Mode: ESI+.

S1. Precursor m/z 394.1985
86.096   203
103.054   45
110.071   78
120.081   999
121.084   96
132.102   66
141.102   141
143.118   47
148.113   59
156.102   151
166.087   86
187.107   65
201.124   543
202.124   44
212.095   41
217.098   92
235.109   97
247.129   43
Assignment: Tentatively Leu-Asp-Phe, CC(C)CC(N)C(=O)NC(CC(=O)O)C(=O)NC(Cc1ccccc1)C(=O)O or a related isomer (C19H27N3O6, [M+H]+). Estimated probability 0.52. Observed at 4.1 min.
Peak assignments: 86.096 = C5H12N+ | 103.054 = C8H7+ | 110.071 = C5H8N3+ | 120.081 = C8H10N+ | 132.102 = C6H14NO2+ | 141.102 = C7H13N2O+ | 143.118 = C7H15N2O+ | 148.113 = C10H14N+ | 156.102 = C8H14NO2+ | 166.087 = C9H12NO2+ | 187.107 = C8H15N2O3+ | 201.124 = C9H17N2O3+ | 217.098 = C12H13N2O2+ | 235.109 = C12H15N2O3+ | 247.129 = C10H19N2O5+

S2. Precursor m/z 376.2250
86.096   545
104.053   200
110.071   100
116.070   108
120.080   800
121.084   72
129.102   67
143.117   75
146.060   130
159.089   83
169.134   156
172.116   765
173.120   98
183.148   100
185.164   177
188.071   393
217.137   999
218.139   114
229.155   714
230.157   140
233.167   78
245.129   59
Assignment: Ion formula probably C17H34N3O4S+. A better scan would help confirm this. Estimated probability 0.72. Observed at 4.1 min.
Peak assignments: 86.096 = C5H12N+ | 104.053 = C4H10NS+ | 110.071 = C5H8N3+ | 116.070 = C5H10NO2+ | 120.080 = C8H10N+ | 129.102 = C6H13N2O+ | 146.060 = C9H8NO+ | 169.134 = C9H17N2O+ | 172.116 = C9H18NS+ | 183.148 = C10H19N2O+ | 185.164 = C10H21N2O+ | 188.071 = C11H10NO2+ | 217.137 = C10H21N2OS+ | 229.155 = C11H21N2O3+ | 233.167 = C11H25N2OS+

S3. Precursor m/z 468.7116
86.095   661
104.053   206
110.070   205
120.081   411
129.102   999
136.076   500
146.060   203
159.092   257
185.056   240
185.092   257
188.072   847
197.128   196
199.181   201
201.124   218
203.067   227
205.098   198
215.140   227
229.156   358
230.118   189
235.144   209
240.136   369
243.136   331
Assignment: Fragments with one fitting formula: 136.076 C8H10NO+, 120.081 C8H10N+, 110.070 C5H8N3+, 86.095 C5H12N+. Possible markers: 136.076 (tyrosine immonium), 120.081 (phenylalanine immonium), 110.070 (histidine immonium). Observed at 4.1 min.

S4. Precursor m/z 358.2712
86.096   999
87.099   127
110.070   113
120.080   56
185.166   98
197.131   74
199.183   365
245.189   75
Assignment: C18H36N3O4+; most likely C18H35N3O4 as [M+H]+. No structure assigned. Estimated probability 0.94. Observed at 4.2 min.
Chance of each structure for C18H35N3O4 [M+H]+: 0.15 Leu-leu-leu, CC(C)CC(N)C(=O)NC(CC(C)C)C(=O)NC(CC(C)C)C(=O)O | 0.04 Ile-Ile-Ile, CCC(C)C(N)C(=O)NC(C(=O)NC(C(=O)O)C(C)CC)C(C)CC | 0.81 not listed
Peak assignments: 86.096 = C5H12N+ | 120.080 = C8H10N+ | 185.166 = C10H21N2O+ | 245.189 = C17H25O+

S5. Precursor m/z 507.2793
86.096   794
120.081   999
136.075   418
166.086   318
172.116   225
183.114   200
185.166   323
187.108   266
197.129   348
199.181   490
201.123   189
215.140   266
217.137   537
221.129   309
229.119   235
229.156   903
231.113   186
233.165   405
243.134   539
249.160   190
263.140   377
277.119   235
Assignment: C25H39N4O7+; most likely C25H38N4O7 as [M+H]+. No structure assigned. Estimated probability 0.90. Observed at 4.2 min.
Peak assignments: 86.096 = C5H12N+ | 120.081 = C8H10N+ | 136.075 = C8H10NO+ | 166.086 = C9H12NO2+ | 185.166 = C10H21N2O+ | 187.108 = C8H15N2O3+ | 197.129 = C10H17N2O2+ | 199.181 = C11H23N2O+ | 201.123 = C9H17N2O3+ | 215.140 = C10H19N2O3+ | 221.129 = C12H17N2O2+ | 229.119 = C10H17N2O4+ | 229.156 = C11H21N2O3+ | 231.113 = C13H15N2O2+ | 233.165 = C14H21N2O+ | 243.134 = C11H19N2O4+ | 249.160 = C14H21N2O2+ | 263.140 = C14H19N2O3+ | 277.119 = C14H17N2O4+

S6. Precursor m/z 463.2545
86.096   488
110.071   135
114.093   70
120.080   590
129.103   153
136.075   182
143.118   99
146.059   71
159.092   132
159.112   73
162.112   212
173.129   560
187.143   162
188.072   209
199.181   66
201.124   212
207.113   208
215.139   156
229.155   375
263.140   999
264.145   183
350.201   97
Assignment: C23H35N4O6+; most likely C23H34N4O6 as [M+H]+. No structure assigned. Estimated probability 0.77. Observed at 4.2 min.
Chance of each structure for C23H34N4O6 [M+H]+: 0.06 CCC(C)C(NC(=O)C(N)CO)C(=O)N1CCCC1C(=O)NC(Cc1ccccc1)C(=O)O (in silico) | 0.05 CC(C)CC(NC(=O)C(N)CO)C(=O)N1CCCC1C(=O)NC(Cc1ccccc1)C(=O)O (in silico) | 0.89 not listed
Peak assignments: 86.096 = C5H12N+ | 110.071 = C5H8N3+ | 120.080 = C8H10N+ | 129.103 = C6H13N2O+ | 136.075 = C8H10NO+ | 143.118 = C7H15N2O+ | 146.059 = C9H8NO+ | 159.092 = C10H11N2+ | 162.112 = C7H16NO3+ | 173.129 = C8H17N2O2+ | 187.143 = C9H19N2O2+ | 188.072 = C11H10NO2+ | 199.181 = C11H23N2O+ | 201.124 = C9H17N2O3+ | 207.113 = C11H15N2O2+ | 215.139 = C10H19N2O3+ | 229.155 = C11H21N2O3+ | 263.140 = C14H19N2O3+

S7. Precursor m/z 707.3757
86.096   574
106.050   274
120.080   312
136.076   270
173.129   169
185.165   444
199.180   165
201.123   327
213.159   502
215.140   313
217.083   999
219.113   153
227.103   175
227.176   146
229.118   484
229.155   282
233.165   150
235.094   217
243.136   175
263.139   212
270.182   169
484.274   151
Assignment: Fragments with one fitting formula: 120.080 C8H10N+, 106.050 C3H8NO3+, 86.096 C5H12N+. Possible markers: 120.080 (phenylalanine immonium), 86.096 (leucine or isoleucine immonium). Observed at 4.3 min.

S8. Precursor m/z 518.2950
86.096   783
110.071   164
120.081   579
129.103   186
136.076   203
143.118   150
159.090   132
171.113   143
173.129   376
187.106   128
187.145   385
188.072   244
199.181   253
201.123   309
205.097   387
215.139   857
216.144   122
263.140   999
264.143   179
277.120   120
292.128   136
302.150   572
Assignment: Fragments with one fitting formula: 143.118 C7H15N2O+, 120.081 C8H10N+, 110.071 C5H8N3+, 86.096 C5H12N+. Possible markers: 120.081 (phenylalanine immonium), 110.071 (histidine immonium), 86.096 (leucine or isoleucine immonium). Observed at 4.3 min.

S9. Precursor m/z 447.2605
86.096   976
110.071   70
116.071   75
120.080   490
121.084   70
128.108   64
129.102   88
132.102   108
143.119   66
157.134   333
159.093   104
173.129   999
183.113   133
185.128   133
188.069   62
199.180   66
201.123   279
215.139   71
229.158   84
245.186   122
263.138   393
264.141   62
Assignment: Fragments with one fitting formula: 157.134 C8H17N2O+, 132.102 C6H14NO2+, 129.102 C6H13N2O+, 128.108 C7H14NO+, 120.080 C8H10N+, 116.071 C5H10NO2+, 110.071 C5H8N3+, 86.096 C5H12N+. Possible markers: 120.080 (phenylalanine immonium), 86.096 (leucine or isoleucine immonium). Candidate ion formulas, none certain: C23H35N4O5+ (score 0.09, explains 93%). Observed at 4.3 min.

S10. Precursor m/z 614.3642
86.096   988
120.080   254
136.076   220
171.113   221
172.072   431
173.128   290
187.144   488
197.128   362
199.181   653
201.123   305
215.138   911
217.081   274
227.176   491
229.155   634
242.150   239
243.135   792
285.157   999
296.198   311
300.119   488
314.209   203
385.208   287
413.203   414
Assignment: Fragments with one fitting formula: 136.076 C8H10NO+, 120.080 C8H10N+, 86.096 C5H12N+. Possible markers: 136.076 (tyrosine immonium), 120.080 (phenylalanine immonium), 86.096 (leucine or isoleucine immonium). Observed at 4.3 min.

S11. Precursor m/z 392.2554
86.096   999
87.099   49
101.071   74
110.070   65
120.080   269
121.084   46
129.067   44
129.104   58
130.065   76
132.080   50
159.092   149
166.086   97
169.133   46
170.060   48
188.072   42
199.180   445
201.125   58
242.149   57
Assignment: Tentatively Leu-Ile-Phe, CCC(C)C(NC(=O)C(N)CC(C)C)C(=O)NC(Cc1ccccc1)C(=O)O or a related isomer (C21H33N3O4, [M+H]+). Estimated probability 0.52. Observed at 4.3 min.
Chance of each structure for C21H33N3O4 [M+H]+: 0.23 Leu-Leu-Phe, CC(C)CC(N)C(=O)NC(CC(C)C)C(=O)NC(Cc1ccccc1)C(=O)O | 0.04 Ile-Leu-Phe, CCC(C)C(N)C(=O)NC(CC(C)C)C(=O)NC(Cc1ccccc1)C(=O)O | 0.03 Leu-Ile-Phe, CCC(C)C(NC(=O)C(N)CC(C)C)C(=O)NC(Cc1ccccc1)C(=O)O | 0.70 not listed
Peak assignments: 86.096 = C5H12N+ | 101.071 = C4H9N2O+ | 120.080 = C8H10N+ | 129.067 = C5H9N2O2+ | 130.065 = C9H8N+ | 159.092 = C10H11N2+ | 166.086 = C9H12NO2+ | 169.133 = C9H17N2O+ | 170.060 = C11H8NO+ | 199.180 = C11H23N2O+ | 242.149 = C11H20N3O3+

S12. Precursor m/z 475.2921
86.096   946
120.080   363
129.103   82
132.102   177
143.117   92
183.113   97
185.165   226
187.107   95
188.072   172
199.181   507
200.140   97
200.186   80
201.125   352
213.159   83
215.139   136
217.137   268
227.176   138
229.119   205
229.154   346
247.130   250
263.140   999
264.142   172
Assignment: Ion formula probably C25H39N4O5+. Estimated probability 0.68. Observed at 4.3 min.
Peak assignments: 86.096 = C5H12N+ | 120.080 = C8H10N+ | 132.102 = C6H14NO2+ | 143.117 = C7H15N2O+ | 183.113 = C9H15N2O2+ | 185.165 = C10H21N2O+ | 187.107 = C8H15N2O3+ | 188.072 = C11H10NO2+ | 199.181 = C11H23N2O+ | 200.140 = C9H18N3O2+ | 213.159 = C11H21N2O2+ | 215.139 = C10H19N2O3+ | 227.176 = C12H23N2O2+ | 229.119 = C10H17N2O4+ | 229.154 = C11H21N2O3+ | 247.130 = C13H17N3O2+• | 263.140 = C14H19N2O3+

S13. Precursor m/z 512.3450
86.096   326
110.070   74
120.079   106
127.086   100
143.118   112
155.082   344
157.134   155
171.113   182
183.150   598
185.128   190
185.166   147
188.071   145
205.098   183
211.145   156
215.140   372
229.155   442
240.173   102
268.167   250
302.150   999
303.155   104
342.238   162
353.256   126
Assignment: Ion formula probably C25H46N5O6+. A better scan would help confirm this. Estimated probability 0.72. Observed at 4.3 min.
Peak assignments: 86.096 = C5H12N+ | 127.086 = C6H11N2O+ | 143.118 = C7H15N2O+ | 155.082 = C7H11N2O2+ | 157.134 = C8H17N2O+ | 171.113 = C8H15N2O2+ | 183.150 = C10H19N2O+ | 185.128 = C9H17N2O2+ | 185.166 = C10H21N2O+ | 188.071 = C11H10NO2+ | 211.145 = C11H19N2O2+ | 215.140 = C10H19N2O3+ | 229.155 = C11H21N2O3+ | 342.238 = C17H32N3O4+ | 353.256 = C18H33N4O3+

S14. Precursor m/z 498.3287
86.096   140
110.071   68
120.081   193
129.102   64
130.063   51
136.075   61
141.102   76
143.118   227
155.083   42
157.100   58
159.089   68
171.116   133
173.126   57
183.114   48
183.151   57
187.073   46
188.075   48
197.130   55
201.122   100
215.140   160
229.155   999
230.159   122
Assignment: C24H44N5O6+; most likely C24H43N5O6 as [M+H]+. No structure assigned. Estimated probability 0.88. Observed at 4.3 min.
Peak assignments: 86.096 = C5H12N+ | 110.071 = C5H8N3+ | 120.081 = C8H10N+ | 129.102 = C6H13N2O+ | 136.075 = C8H10NO+ | 141.102 = C7H13N2O+ | 143.118 = C7H15N2O+ | 157.100 = C12H13+ | 171.116 = C13H15+ | 201.122 = C9H17N2O3+ | 215.140 = C10H19N2O3+ | 229.155 = C11H21N2O3+

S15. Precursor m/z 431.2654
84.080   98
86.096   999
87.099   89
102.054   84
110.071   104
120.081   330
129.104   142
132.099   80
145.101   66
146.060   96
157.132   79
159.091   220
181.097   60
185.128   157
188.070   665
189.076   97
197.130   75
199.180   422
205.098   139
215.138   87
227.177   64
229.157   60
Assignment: Tentatively CCC(C)C(NC(=O)C(N)CC(C)C)C(=O)NC(Cc1c[nH]c2ccccc12)C(=O)O or a related isomer (C23H34N4O4, [M+H]+). Estimated probability 0.52. Observed at 4.4 min.
Chance of each structure for C23H34N4O4 [M+H]+: 0.17 CC(C)CC(N)C(=O)NC(CC(C)C)C(=O)NC(Cc1c[nH]c2ccccc12)C(=O)O | 0.04 CCC(C)C(N)C(=O)NC(CC(C)C)C(=O)NC(Cc1c[nH]c2ccccc12)C(=O)O | 0.03 CCC(C)C(NC(=O)C(N)CC(C)C)C(=O)NC(Cc1c[nH]c2ccccc12)C(=O)O | 0.76 not listed
Peak assignments: 84.080 = C5H10N+ | 86.096 = C5H12N+ | 110.071 = C5H8N3+ | 120.081 = C8H10N+ | 145.101 = C11H13+ | 146.060 = C9H8NO+ | 159.091 = C10H11N2+ | 181.097 = C9H13N2O2+ | 185.128 = C9H17N2O2+ | 188.070 = C11H10NO2+ | 199.180 = C11H23N2O+ | 205.098 = C11H13N2O2+ | 215.138 = C10H19N2O3+

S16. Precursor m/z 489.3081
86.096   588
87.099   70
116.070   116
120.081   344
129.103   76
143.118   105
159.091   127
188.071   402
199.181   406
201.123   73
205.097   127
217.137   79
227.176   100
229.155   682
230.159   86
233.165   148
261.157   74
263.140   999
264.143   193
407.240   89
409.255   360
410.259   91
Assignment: C26H41N4O5+; most likely C26H40N4O5 as [M+H]+. No structure assigned. Estimated probability 0.84. Observed at 4.4 min.
Peak assignments: 86.096 = C5H12N+ | 116.070 = C5H10NO2+ | 120.081 = C8H10N+ | 143.118 = C7H15N2O+ | 159.091 = C10H11N2+ | 188.071 = C11H10NO2+ | 199.181 = C11H23N2O+ | 201.123 = C9H17N2O3+ | 205.097 = C11H13N2O2+ | 227.176 = C12H23N2O2+ | 229.155 = C11H21N2O3+ | 233.165 = C14H21N2O+ | 263.140 = C14H19N2O3+ | 409.255 = C21H35N3O5+•

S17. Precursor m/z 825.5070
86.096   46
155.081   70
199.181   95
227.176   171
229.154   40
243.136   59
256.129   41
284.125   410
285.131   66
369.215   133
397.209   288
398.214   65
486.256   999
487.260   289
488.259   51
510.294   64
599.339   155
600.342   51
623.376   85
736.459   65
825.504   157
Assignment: Ion formula probably C39H69N8O11+. Estimated probability 0.76. Observed at 4.5 min.
Peak assignments: 86.096 = C5H12N+ | 155.081 = C7H11N2O2+ | 199.181 = C11H23N2O+ | 227.176 = C12H23N2O2+ | 229.154 = C11H21N2O3+ | 256.129 = C11H18N3O4+ | 486.256 = C21H36N5O8+ | 510.294 = C24H40N5O7+ | 736.459 = C36H62N7O9+ | 825.504 = precursor

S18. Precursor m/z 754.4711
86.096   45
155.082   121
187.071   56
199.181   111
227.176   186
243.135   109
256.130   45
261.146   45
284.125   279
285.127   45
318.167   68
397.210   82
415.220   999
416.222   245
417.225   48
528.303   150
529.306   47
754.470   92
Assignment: C36H64N7O10+; most likely C36H63N7O10 as [M+H]+. No structure assigned. Estimated probability 0.88. Observed at 4.5 min.
Peak assignments: 86.096 = C5H12N+ | 155.082 = C7H11N2O2+ | 187.071 = C7H11N2O4+ | 199.181 = C11H23N2O+ | 227.176 = C12H23N2O2+ | 261.146 = C12H17N6O+ | 528.303 = C24H42N5O8+ | 754.470 = precursor

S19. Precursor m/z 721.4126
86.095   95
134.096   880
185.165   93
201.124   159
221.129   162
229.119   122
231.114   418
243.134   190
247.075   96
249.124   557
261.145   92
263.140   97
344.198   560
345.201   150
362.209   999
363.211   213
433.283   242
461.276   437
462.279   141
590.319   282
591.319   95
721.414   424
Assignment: Ion formula probably C35H57N6O10+. Estimated probability 0.58. Observed at 4.6 min.
Peak assignments: 86.095 = C5H12N+ | 134.096 = C9H12N+ | 185.165 = C10H21N2O+ | 201.124 = C9H17N2O3+ | 221.129 = C12H17N2O2+ | 231.114 = C13H15N2O2+ | 247.075 = C17H11O2+ | 249.124 = C13H17N2O3+ | 263.140 = C14H19N2O3+ | 721.414 = precursor

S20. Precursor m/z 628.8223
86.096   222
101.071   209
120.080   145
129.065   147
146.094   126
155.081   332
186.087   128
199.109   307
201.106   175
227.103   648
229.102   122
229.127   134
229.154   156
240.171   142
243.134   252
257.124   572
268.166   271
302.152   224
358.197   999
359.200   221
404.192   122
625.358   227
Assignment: Fragments with one fitting formula: 155.081 C7H11N2O2+, 129.065 C5H9N2O2+, 120.080 C8H10N+, 101.071 C4H9N2O+, 86.096 C5H12N+. Possible markers: 86.096 (leucine or isoleucine immonium). Observed at 4.6 min.

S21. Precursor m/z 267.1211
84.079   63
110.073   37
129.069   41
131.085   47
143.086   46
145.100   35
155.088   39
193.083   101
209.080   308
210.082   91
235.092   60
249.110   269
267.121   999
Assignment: Neutral losses: H2O to 249.110. Fragments with one fitting formula: 143.086 C11H11+, 131.085 C10H11+, 129.069 C10H9+. Observed at 4.8 min.

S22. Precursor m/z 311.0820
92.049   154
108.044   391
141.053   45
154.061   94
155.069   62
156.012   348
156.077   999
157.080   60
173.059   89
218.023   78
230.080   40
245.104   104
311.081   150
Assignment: [M+H]+ of C12H14N4O4S, probably Sulfadimethoxine, COc1cc(NS(=O)(=O)c2ccc(N)cc2)nc(OC)n1. Estimated probability 0.79. Observed at 4.8 min.
Chance of each structure for C12H14N4O4S [M+H]+: 0.79 Sulfadimethoxine, COc1cc(NS(=O)(=O)c2ccc(N)cc2)nc(OC)n1 | 0.09 sulphamoprine, COc1cc(OC)nc(NS(=O)(=O)c2ccc(N)cc2)n1 | 0.05 Sulfadoxine, COc1ncnc(NS(=O)(=O)c2ccc(N)cc2)c1OC | 0.07 not listed
Peak assignments: 92.049 = C6H6N+ from *c1ccc(N)cc1 | 108.044 = C6H6NO+ | 154.061 = C6H8N3O2+ from *Nc1cc(OC)nc(OC)n1 | 156.012 = C6H6NO2S+ from *S(=O)(=O)c1ccc(N)cc1 | 156.077 = C6H10N3O2+ from *Nc1cc(OC)nc(OC)n1 | 218.023 = C6H8N3O4S+ from *S(=O)(=O)Nc1cc(OC)nc(OC)n1 | 245.104 = C12H13N4O2+ | 311.081 = precursor

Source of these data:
Source: Kyphosus hawaiiensis
Mass spectrometer: maXis
Preparation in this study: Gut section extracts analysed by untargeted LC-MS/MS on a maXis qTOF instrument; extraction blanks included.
Sample: setting: wild-caught; material: gut (foregut or midgut); treatment: wild diet
Dataset: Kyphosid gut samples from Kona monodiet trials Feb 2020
